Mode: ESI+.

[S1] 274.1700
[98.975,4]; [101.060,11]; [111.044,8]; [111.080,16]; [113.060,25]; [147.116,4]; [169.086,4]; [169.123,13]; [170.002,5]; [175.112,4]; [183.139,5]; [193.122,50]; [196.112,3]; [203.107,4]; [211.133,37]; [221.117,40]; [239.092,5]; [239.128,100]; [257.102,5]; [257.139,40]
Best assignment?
Low-mass fragments fit 111.080 C7H11O+. No formula scored well. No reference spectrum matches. Eluted at 59 s.

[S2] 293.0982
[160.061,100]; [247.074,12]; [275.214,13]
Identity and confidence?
[M+H]+ of C10H16N2O8; a weak lead is EDTA, O=C(O)CN(CCN(CC(=O)O)CC(=O)O)CC(=O)O or something close to it. Class: Carboxylic acids and derivatives. Eluted at 132 s.
Assigned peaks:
- m/z 160.061 C6H10NO4+
Ranked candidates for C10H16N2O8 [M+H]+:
- EDTA, O=C(O)CN(CCN(CC(=O)O)CC(=O)O)CC(=O)O 34%
- EDDS, O=C(O)CC(NCCNC(CC(=O)O)C(=O)O)C(=O)O 9%
- something else 57%

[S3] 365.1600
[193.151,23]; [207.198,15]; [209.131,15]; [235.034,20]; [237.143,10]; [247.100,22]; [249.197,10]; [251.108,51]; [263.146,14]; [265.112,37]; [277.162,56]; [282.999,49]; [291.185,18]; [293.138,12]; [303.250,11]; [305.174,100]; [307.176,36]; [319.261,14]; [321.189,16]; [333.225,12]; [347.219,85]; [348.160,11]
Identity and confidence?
No formula scored well. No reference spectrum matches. Eluted at 162 s.

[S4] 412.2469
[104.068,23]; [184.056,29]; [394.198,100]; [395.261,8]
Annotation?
Composition C18H39NO7P+; not identified further. This scan alone may not settle the call. Some main peaks are unassigned, so the spectrum may be mixed. Eluted at 221 s.

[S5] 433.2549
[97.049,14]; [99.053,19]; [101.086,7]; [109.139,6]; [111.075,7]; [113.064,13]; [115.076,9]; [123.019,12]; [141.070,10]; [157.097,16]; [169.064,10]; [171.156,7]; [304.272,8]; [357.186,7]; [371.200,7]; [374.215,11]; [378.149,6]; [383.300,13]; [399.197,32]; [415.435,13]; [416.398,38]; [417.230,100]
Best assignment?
Low-mass fragments fit 141.070 C11H9+, 123.019 C5H3N2O2+, 115.076 C6H11O2+. No formula scored well. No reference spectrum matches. Eluted at 233 s.

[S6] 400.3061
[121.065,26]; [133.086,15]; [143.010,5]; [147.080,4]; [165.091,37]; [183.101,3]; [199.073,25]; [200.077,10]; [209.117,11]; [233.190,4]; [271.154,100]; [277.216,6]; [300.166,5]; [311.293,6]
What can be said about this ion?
[M+NH4]+ of C22H38O5, probably Triton X-45(n=4), CC(C)(C)CC(C)(C)c1ccc(OCCOCCOCCOCCO)cc1. Class: Benzene and substituted derivatives. Eluted at 377 s.
Assigned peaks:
- m/z 271.154 C14H23O5+ (piece *c1ccc(OCCOCCOCCOCCO)cc1)
- m/z 209.117 C12H17O3+
- m/z 165.091 C10H13O2+
- m/z 121.065 C8H9O+
Ranked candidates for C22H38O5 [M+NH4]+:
- Triton X-45(n=4), CC(C)(C)CC(C)(C)c1ccc(OCCOCCOCCOCCO)cc1 70%
- something else 30%

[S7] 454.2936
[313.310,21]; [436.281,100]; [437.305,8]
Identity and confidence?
Tentative composition C21H45NO7P+. This scan alone may not settle the call. Eluted at 473 s.
Assigned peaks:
- m/z 436.281 C21H43NO6P+ (H2O lost)
- m/z 313.310 C20H41O2+

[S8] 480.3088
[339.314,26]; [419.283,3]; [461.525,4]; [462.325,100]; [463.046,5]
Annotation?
Tentative composition C23H47NO7P+. This scan alone may not settle the call. Some main peaks are unassigned, so the spectrum may be mixed. Eluted at 489 s.

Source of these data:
Organism: Homo sapiens
Instrument: LTQ Velos ETD
Study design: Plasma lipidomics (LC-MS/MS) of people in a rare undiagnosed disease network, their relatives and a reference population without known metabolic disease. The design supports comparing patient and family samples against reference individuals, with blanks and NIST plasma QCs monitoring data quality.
Run details: method: LC-MS/MS lipidomics positive mode; material: blood plasma; clinical group: reference population, no known metabolic disease
Title: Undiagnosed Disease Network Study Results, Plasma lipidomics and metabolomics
